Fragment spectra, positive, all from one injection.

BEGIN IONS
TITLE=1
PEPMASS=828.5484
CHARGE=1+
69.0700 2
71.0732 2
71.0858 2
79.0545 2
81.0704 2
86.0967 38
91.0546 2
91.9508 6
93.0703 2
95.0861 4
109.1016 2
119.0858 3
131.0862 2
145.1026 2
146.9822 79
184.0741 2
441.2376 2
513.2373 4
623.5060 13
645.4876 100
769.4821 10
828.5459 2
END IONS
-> Ion C46H80NNaO8P+, likely [M+Na]+ of C46H80NO8P; structure open. Class: Glycerophospholipids. Observed at 504 s. CE 27.5.
Peak formulas, by exact mass: 828.5459: precursor | 769.4821: C43H71NaO8P+ | 513.2373: C27H39NaO6P+ | 146.9822: C2H5NaO4P+ | 95.0861: C7H11+ | 86.0967: C5H12N+

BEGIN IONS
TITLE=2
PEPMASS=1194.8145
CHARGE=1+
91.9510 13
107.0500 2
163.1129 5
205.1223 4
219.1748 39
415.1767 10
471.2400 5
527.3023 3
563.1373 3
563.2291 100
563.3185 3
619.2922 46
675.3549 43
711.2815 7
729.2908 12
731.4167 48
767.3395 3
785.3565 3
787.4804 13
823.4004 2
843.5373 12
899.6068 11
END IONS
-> Ion formula probably C73H112NO12+. Observed at 504 s. CE 27.5.
Peak formulas, by exact mass: 899.6068: C56H83O9+ | 843.5373: C52H75O9+ | 787.4804: C48H67O9+ | 731.4167: C44H59O9+ | 729.2908: C41H45O12+ | 675.3549: C40H51O9+ | 471.2400: C27H35O7+ | 415.1767: C23H27O7+ | 219.1748: C15H23O+ | 163.1129: C11H15O+

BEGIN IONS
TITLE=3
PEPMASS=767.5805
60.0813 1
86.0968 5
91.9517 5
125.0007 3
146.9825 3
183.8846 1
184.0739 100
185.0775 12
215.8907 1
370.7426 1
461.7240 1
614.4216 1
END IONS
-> Composition C44H81NO7P+; not identified further. Class: Glycerophospholipids. The selected precursor is its M+1 isotope peak. Observed at 504 s. CE 27.5.

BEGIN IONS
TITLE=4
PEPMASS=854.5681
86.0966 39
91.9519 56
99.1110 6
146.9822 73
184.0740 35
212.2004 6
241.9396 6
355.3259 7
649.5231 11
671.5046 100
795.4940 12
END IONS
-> Ion C48H82NNaO8P+, likely [M+Na]+ of C48H82NO8P; structure open. Observed at 504 s. CE 27.5.
Peak formulas, by exact mass: 795.4940: C45H73NaO8P+ | 212.2004: C13H26NO+ | 146.9822: C2H5NaO4P+ | 86.0966: C5H12N+

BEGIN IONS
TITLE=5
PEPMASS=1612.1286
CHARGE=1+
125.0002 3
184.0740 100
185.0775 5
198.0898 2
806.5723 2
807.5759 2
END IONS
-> Likely the lipid PC 38:6 (C46H80NO8P, [2M+H]+). This ion alone may not settle the call. Observed at 506 s. CE 27.5.
Peak formulas, by exact mass: 184.0740: C5H15NO4P+

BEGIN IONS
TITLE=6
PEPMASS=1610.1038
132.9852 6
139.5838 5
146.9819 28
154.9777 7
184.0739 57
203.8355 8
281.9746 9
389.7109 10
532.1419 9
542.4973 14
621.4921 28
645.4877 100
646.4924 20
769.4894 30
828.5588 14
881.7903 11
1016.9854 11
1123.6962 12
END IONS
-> Ion formula probably C90H160N2NaO16P2+. This ion alone may not settle the call. Some main peaks are unassigned, so the spectrum may be mixed. Observed at 507 s. CE 27.5.

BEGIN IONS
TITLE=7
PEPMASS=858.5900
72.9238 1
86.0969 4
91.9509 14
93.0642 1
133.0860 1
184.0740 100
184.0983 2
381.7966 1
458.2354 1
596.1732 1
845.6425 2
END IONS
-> Ion formula probably C46H85NO11P+. This scan alone may not settle the call. Observed at 507 s. CE 27.5.
Peak formulas, by exact mass: 184.0740: C5H15NO4P+ | 86.0969: C5H12N+

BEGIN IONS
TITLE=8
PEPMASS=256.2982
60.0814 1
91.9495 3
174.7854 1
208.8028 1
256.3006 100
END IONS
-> Ion formula probably C17H38N+. This scan alone may not settle the call. Observed at 507 s. CE 27.5.

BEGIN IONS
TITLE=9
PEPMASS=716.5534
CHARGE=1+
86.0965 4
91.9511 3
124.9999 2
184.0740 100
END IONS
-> Ion C40H79NO7P+, likely [M+H]+ of C40H78NO7P; structure open. Class: Glycerophospholipids. Observed at 508 s. CE 27.5.
Peak formulas, by exact mass: 184.0740: C5H15NO4P+ | 86.0965: C5H12N+

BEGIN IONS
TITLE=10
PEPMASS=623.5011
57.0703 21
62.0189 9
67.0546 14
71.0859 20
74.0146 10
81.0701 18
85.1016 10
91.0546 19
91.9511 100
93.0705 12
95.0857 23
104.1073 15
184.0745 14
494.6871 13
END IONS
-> Composition C41H67O4+; not identified further. Class: Glycerolipids. This scan alone may not settle the call. Observed at 510 s. CE 27.5.
Peak formulas, by exact mass: 95.0857: C7H11+ | 93.0705: C7H9+ | 91.0546: C7H7+ | 85.1016: C6H13+ | 81.0701: C6H9+ | 71.0859: C5H11+ | 67.0546: C5H7+ | 57.0703: C4H9+

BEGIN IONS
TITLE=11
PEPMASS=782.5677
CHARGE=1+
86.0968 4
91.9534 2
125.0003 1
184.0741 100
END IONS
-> Ion C44H81NO8P+, likely [M+H]+ of C44H80NO8P; structure open. Class: Glycerophospholipids. This scan alone may not settle the call. Observed at 514 s. CE 27.5.
Peak formulas, by exact mass: 184.0741: C5H15NO4P+

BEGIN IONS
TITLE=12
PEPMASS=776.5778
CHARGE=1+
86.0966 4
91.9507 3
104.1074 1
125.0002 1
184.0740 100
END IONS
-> Likely the lipid PC 34:1;O (C42H82NO9P, [M+H]+). Observed at 515 s. CE 27.5.
Peak formulas, by exact mass: 184.0740: C5H15NO4P+ | 86.0966: C5H12N+

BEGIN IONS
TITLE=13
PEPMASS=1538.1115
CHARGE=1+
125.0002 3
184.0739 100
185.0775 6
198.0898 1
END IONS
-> Likely the lipid PC 34:2 (C42H80NO8P, [2M+Na]+). This ion alone may not settle the call. Observed at 515 s. CE 27.5.

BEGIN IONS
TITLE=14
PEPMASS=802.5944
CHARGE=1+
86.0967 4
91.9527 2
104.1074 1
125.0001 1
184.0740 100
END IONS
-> Likely the lipid PC 36:2;O (C44H84NO9P, [M+H]+). This scan alone may not settle the call. Observed at 515 s. CE 27.5.
Peak formulas, by exact mass: 184.0740: C5H15NO4P+

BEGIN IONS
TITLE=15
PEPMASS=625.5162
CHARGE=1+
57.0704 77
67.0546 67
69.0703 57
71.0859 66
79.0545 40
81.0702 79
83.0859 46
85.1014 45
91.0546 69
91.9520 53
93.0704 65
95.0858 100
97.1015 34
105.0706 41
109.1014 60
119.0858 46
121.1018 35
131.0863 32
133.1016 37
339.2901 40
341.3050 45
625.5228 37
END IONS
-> Ion C41H69O4+, likely [M+H-H2O]+ of C41H70O5; structure open. Class: Glycerolipids. Observed at 515 s. CE 27.5.
Peak formulas, by exact mass: 625.5228: precursor | 341.3050: C21H41O3+ | 339.2901: C21H39O3+ | 133.1016: C10H13+ | 131.0863: C10H11+ | 121.1018: C9H13+ | 119.0858: C9H11+ | 109.1014: C8H13+ | 105.0706: C8H9+ | 97.1015: C7H13+ | 95.0858: C7H11+ | 93.0704: C7H9+ | 91.0546: C7H7+ | 85.1014: C6H13+ | 83.0859: C6H11+ | 81.0702: C6H9+ | 79.0545: C6H7+ | 71.0859: C5H11+ | 69.0703: C5H9+ | 67.0546: C5H7+ | 57.0704: C4H9+

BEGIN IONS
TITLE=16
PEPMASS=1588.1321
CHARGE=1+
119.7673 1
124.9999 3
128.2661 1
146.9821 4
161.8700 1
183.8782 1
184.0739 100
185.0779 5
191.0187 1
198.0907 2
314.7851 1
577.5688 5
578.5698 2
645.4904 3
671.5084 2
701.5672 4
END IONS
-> Ion formula probably C90H161N2O16P2+. Observed at 518 s. CE 27.5.
Peak formulas, by exact mass: 184.0739: C5H15NO4P+

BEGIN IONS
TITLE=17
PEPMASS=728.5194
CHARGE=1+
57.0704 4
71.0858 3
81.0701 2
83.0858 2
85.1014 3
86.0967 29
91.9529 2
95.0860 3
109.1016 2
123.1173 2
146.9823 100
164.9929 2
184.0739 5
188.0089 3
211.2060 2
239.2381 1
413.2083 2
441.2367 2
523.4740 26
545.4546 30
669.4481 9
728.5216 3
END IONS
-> Ion C38H76NNaO8P+, likely [M+Na]+ of C38H76NO8P; structure open. Class: Glycerophospholipids. Observed at 518 s. CE 27.5.
Peak formulas, by exact mass: 728.5216: precursor | 669.4481: C35H67NaO8P+ | 146.9823: C2H5NaO4P+ | 86.0967: C5H12N+

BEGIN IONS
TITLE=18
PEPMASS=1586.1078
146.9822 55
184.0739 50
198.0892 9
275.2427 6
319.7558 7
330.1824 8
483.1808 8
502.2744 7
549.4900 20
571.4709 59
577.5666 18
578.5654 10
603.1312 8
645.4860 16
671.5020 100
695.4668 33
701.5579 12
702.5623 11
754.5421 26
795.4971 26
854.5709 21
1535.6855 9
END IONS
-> Ion formula probably C88H160N2NaO16P2+. This ion alone may not settle the call. Some main peaks are unassigned, so the spectrum may be mixed. Observed at 519 s. CE 27.5.

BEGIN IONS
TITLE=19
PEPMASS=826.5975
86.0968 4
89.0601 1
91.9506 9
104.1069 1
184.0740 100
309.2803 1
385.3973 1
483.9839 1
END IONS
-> Likely the lipid PC 38:4;O (C46H84NO9P, [M+H]+). Observed at 519 s. CE 27.5.
Peak formulas, by exact mass: 184.0740: C5H15NO4P+ | 86.0968: C5H12N+

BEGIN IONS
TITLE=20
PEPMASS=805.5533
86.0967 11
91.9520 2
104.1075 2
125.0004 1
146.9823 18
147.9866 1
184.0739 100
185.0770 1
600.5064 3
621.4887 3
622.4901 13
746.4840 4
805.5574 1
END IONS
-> A weak lead: PC 38:7, C46H78NO8P, [M+H]+. The selected precursor is its M+1 isotope peak. The spectrum may be mixed. Observed at 521 s. CE 27.5.

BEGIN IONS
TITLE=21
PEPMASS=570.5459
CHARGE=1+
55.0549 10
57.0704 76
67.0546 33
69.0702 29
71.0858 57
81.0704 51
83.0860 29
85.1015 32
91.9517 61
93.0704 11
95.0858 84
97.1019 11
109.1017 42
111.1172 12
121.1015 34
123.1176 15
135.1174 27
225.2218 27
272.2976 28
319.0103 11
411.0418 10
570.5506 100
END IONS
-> Small ions: 135.1174 C10H15+, 123.1176 C9H15+, 121.1015 C9H13+, 111.1172 C8H15+, 109.1017 C8H13+, 97.1019 C7H13+, 95.0858 C7H11+, 93.0704 C7H9+, 85.1015 C6H13+, 83.0860 C6H11+, 81.0704 C6H9+, 71.0858 C5H11+, 69.0702 C5H9+, 67.0546 C5H7+, 57.0704 C4H9+, 55.0549 C4H7+. No formula scored well. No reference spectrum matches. Observed at 521 s. CE 27.5.

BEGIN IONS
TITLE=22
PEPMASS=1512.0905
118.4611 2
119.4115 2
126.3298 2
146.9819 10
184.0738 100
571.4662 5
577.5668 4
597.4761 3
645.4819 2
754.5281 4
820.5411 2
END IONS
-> A weak lead: PC 34:3, C42H78NO8P, [2M+H]+. This ion alone may not settle the call. Observed at 522 s. CE 27.5.
Peak formulas, by exact mass: 184.0738: C5H15NO4P+

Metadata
Mass spectrometer: Thermo Q Exactive Orbitrap
Sample: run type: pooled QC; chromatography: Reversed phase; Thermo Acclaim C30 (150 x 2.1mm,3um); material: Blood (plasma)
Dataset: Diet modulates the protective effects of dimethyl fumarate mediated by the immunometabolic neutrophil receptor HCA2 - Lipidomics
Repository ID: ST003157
